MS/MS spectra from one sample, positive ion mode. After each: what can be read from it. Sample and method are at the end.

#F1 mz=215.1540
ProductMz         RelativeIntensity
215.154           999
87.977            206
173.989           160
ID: Best ion formula, uncertain: C14H19N2+. A better scan would help confirm this. Retention 698 s.

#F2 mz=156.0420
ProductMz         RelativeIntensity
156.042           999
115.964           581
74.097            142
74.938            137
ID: Likely inorganic or metal-containing ion. A better scan would help confirm this. Estimated probability 0.78. Retention 699 s.

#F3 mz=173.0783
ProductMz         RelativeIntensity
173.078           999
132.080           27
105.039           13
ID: Likely inorganic or metal-containing ion. A better scan would help confirm this. Estimated probability 0.72. Retention 700 s.

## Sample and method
Species: Rattus
Acquired on: Q Exactive
Preparation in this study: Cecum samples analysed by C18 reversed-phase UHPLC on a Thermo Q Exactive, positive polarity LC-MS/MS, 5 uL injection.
Material: cecum
Method: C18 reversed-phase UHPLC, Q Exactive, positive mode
Study: SEED - Rat Cecum
